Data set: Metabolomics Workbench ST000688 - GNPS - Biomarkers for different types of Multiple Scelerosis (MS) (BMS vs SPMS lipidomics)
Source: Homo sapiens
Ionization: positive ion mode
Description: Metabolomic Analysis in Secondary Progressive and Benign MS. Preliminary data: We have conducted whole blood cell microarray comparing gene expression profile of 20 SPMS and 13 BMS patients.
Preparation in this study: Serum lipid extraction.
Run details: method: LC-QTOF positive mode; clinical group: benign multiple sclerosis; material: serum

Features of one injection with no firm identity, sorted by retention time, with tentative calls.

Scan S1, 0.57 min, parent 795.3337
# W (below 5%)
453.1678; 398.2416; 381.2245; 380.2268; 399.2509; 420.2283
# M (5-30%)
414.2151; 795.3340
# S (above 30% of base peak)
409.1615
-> Best ion formula, uncertain: C44H52NaO12+. Another ion of the same compound would help confirm this.
Assigned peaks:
  795.3340: precursor
  414.2151: C26H31NaO3+•

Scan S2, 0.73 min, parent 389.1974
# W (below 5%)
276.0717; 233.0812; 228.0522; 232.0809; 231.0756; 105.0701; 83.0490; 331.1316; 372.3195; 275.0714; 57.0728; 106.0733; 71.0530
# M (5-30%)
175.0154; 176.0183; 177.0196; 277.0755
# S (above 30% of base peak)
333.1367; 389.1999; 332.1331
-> Best ion formula, uncertain: C21H27N2O5+. The selected precursor is its M+2 isotope peak.

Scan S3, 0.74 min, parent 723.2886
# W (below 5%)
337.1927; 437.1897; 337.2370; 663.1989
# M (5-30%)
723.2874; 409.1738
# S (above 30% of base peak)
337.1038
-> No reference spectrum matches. Formula candidates: C39H44N2NaO10+ (94% of fragment height).

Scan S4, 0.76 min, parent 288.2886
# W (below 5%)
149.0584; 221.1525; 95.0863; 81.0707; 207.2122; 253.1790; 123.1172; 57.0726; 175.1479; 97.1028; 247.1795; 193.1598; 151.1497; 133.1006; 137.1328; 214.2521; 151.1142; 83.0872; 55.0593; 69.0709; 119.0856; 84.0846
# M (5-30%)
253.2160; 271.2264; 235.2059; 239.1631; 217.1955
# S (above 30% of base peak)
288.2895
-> Best ion formula, uncertain: C17H38NO2+.

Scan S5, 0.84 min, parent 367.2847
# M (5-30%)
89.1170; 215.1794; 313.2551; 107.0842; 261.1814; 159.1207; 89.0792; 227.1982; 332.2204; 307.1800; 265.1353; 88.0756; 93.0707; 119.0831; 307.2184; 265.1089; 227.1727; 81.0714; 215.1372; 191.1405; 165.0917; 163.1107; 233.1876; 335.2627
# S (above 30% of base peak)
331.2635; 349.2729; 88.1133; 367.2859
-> The ion is C22H39O4+.

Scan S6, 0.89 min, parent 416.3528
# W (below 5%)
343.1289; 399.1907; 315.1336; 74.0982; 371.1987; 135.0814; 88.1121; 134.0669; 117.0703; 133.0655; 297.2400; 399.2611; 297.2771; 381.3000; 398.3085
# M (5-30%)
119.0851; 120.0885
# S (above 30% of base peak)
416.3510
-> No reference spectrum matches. No formula scored well. Fragments with one fitting formula: 135.0814 C9H11O+, 119.0851 C9H11+, 88.1121 C5H14N+.

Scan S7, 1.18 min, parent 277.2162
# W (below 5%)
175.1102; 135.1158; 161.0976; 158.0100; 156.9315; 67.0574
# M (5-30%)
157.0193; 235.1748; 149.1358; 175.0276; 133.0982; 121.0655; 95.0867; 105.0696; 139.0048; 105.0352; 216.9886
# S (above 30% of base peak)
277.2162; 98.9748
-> Best ion formula, uncertain: C18H29O2+. This spectrum alone may not be enough to confirm it.

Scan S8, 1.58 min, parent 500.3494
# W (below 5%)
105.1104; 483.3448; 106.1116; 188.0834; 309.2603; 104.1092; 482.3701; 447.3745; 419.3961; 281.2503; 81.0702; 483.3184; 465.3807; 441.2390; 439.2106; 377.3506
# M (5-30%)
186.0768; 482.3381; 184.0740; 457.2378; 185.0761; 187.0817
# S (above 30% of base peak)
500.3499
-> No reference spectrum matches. No formula scored well. Mass differences fit H2O to 482.3381. Fragments with one fitting formula: 81.0702 C6H9+.

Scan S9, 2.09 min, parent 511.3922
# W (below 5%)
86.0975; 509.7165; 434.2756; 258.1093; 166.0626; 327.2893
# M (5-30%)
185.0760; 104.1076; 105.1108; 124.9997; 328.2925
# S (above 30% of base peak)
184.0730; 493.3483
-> C25H56N2O6P+; most likely C25H52NO6P as [M+NH4]+. No structure assigned.
Assigned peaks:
  184.0730: C5H15NO4P+
  124.9997: C2H6O4P+
  104.1076: C5H14NO+

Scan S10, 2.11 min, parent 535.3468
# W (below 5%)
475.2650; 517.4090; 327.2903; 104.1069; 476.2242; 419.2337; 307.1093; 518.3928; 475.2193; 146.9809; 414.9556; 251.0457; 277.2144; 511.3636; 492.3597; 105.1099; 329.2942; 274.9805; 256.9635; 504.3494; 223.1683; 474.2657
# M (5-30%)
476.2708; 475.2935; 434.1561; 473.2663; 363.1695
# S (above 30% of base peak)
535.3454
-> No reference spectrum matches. No formula scored well. Mass differences fit C3H9N to 476.2708. Fragments with one fitting formula: 104.1069 C5H14NO+.

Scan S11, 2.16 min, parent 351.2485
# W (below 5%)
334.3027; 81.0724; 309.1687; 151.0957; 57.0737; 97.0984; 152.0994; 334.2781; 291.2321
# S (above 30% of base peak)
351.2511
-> Best ion formula, uncertain: C19H36NaO4+. Another ion of the same compound would help confirm this.

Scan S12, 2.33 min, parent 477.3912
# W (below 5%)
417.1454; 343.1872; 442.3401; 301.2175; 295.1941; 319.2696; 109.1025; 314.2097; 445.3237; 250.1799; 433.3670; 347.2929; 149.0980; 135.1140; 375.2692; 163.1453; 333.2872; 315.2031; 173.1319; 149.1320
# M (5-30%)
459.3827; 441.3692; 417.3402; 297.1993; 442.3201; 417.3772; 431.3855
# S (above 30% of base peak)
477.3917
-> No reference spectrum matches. No formula scored well. Mass differences fit 2 H2O to 441.3692, CH2O2 to 431.3855. Fragments with one fitting formula: 173.1319 C13H17+, 149.1320 C11H17+.

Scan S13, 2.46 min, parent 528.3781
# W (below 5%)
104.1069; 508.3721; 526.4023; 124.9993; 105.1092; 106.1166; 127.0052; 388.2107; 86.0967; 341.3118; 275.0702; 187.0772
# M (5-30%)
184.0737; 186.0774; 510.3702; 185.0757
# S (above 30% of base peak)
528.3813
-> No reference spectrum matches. No formula scored well. Mass differences fit HF to 508.3721. Fragments with one fitting formula: 104.1069 C5H14NO+, 86.0967 C5H12N+.

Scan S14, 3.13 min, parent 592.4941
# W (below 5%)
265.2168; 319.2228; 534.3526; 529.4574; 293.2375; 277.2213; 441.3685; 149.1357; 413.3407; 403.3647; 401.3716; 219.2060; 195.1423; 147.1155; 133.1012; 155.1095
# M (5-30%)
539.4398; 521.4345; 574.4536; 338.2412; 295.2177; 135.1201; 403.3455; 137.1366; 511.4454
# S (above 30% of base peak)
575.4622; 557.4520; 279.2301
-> C36H66NO5+; most likely C36H62O5 as [M+NH4]+. No structure assigned.
Assigned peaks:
  575.4622: C36H63O5+ (loss of NH3)
  557.4520: C36H61O4+ (loss of H2O + NH3)
  529.4574: C35H61O3+ (loss of CH5NO2)
  521.4345: C36H57O2+ (loss of H9NO3)
  279.2301: C18H31O2+
  265.2168: C17H29O2+

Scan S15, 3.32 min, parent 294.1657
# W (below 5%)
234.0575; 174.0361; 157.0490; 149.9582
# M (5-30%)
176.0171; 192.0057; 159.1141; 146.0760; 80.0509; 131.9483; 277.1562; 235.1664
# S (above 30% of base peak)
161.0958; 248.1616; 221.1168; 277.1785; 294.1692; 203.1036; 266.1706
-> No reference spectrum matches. Formula candidates: C11H24N3O6+ (57% of fragment height). Mass differences fit CO to 266.1706.

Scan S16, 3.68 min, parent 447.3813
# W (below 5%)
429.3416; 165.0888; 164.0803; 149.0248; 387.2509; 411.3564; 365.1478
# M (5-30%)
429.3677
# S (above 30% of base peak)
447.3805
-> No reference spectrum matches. Formula candidates: C27H52NaO3+ (60% of fragment height). Mass differences fit H2O to 429.3677.

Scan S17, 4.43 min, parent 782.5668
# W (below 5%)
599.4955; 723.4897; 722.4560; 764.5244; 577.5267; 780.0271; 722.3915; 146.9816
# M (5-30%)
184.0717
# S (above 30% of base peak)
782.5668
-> Best ion formula, uncertain: C42H82NNaO8P+.
Assigned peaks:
  782.5668: precursor
  723.4897: C39H73NaO8P+ (loss of C3H9N)

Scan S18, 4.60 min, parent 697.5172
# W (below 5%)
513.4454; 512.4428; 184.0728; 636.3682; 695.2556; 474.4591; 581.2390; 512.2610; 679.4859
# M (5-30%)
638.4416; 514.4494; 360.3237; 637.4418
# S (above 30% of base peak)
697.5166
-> Probably SM 32:2;O2, C37H73N2O6P, as [M+Na]+. The selected precursor is its M+2 isotope peak.

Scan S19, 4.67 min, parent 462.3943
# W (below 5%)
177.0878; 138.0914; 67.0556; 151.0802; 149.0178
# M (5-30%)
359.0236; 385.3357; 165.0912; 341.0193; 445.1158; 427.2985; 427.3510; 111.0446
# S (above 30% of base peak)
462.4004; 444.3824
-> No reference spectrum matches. Formula candidates: C29H52NO3+ (46% of fragment height). The first would be C29H51NO3 as [M+H]+. Assuming C29H52NO3+: fragments: 444.3824 C29H50NO2+, 165.0912 C10H13O2+, 111.0446 C6H7O2+. Mass differences fit H2O to 444.3824.
